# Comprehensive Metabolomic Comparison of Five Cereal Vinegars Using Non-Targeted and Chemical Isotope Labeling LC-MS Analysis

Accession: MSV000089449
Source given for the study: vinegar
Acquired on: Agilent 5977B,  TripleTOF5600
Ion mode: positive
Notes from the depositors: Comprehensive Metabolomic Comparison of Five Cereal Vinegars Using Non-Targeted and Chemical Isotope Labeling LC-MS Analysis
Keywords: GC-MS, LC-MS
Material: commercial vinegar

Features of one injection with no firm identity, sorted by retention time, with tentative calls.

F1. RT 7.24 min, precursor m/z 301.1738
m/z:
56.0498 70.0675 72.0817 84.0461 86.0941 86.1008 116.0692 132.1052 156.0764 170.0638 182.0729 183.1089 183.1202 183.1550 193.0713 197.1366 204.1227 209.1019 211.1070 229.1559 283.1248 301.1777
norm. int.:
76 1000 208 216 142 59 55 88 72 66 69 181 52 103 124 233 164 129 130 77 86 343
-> Best ion formula, uncertain: C14H25N2O5+. This spectrum alone may not be enough to confirm it. Much of the strong signal is not assigned to this ion.

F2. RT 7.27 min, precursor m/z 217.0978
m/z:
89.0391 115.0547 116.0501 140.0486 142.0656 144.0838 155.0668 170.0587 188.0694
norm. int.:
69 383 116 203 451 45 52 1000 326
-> C12H13N2O2+; most likely C12H12N2O2 as [M+H]+. No structure assigned. Confidence 0.91.
Structure candidates for C12H12N2O2 [M+H]+, most likely first: 2,3,4,5-tetrahydro-1H-pyrido[4,3-b]indole-6-carboxylic acid, O=C(O)c1cccc2c3c([nH]c12)CCNC3, p=10%; not listed, p=90%
Peak assignments: 89.0391: C7H5+; 115.0547: C9H7+; 116.0501: C8H6N+; 140.0486: C10H6N+; 142.0656: C10H8N+; 188.0694: C11H10NO2+

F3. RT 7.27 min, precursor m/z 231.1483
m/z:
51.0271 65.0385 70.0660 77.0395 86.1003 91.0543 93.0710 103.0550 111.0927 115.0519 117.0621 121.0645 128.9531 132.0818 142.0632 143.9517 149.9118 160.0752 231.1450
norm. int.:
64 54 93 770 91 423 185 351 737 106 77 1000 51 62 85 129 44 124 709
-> Ranked ion formulas (unconfirmed): C14H19N2O+, score 0.51. Top candidate: [M+H]+ of C14H18N2O. Under C14H19N2O+: fragment formulas: 160.0752 C10H10NO+, 132.0818 C9H10N+, 121.0645 C8H9O+, 111.0927 C6H11N2+, 103.0550 C8H7+, 93.0710 C7H9+, 91.0543 C7H7+, 77.0395 C6H5+, 70.0660 C4H8N+, 65.0385 C5H5+. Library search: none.

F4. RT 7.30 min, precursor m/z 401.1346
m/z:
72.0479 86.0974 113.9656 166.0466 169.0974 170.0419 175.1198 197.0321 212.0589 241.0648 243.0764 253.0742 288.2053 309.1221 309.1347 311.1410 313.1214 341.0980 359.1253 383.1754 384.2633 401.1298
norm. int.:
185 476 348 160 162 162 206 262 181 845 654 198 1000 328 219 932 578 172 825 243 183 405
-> Losses from the precursor: C2H2O to 359.1253. Fragments with one fitting formula: 86.0974 C5H12N+. Formula: undetermined. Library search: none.

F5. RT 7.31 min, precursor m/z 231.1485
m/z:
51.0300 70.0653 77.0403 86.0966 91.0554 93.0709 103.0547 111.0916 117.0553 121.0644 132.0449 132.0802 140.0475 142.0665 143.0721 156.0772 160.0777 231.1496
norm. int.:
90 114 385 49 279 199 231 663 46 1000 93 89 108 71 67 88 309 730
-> C14H19N2O+; most likely C14H18N2O as [M+H]+. No structure assigned. Confidence 0.74.
Peak assignments: 70.0653: C4H8N+; 86.0966: C5H12N+; 91.0554: C7H7+; 93.0709: C7H9+; 103.0547: C8H7+; 111.0916: C6H11N2+; 121.0644: C8H9O+; 132.0449: C8H6NO+; 132.0802: C9H10N+; 231.1496: C14H19N2O+ precursor

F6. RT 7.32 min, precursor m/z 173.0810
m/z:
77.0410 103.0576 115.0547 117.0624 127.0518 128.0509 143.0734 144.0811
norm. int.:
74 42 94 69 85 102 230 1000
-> Formula: undetermined. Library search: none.

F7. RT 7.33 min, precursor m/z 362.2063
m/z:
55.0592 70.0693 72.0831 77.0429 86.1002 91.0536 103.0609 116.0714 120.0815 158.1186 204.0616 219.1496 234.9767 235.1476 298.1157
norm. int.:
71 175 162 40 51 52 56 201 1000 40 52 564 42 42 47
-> Tentatively Phe-Val-Pro, CC(C)C(NC(=O)C(N)Cc1ccccc1)C(=O)N1CCCC1C(=O)O or a related isomer (C19H27N3O4, [M+H]+). Class: Carboxylic acids and derivatives. Confidence 0.62.
Structure candidates for C19H27N3O4 [M+H]+, most likely first: Phe-Val-Pro, CC(C)C(NC(=O)C(N)Cc1ccccc1)C(=O)N1CCCC1C(=O)O, p=62%; not listed, p=38%
Peak assignments: 91.0536: C7H7+; 116.0714: C5H10NO2+; 120.0815: C8H10N+; 158.1186: C8H16NO2+; 219.1496: C13H19N2O+; 235.1476: C18H19+

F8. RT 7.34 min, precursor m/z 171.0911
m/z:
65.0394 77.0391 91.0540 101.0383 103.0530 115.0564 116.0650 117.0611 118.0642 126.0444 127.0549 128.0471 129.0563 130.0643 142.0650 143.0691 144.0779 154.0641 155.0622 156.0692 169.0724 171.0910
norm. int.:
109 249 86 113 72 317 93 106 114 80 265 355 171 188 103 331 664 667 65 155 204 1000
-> Best ion formula, uncertain: C11H11N2+. This spectrum alone may not be enough to confirm it.
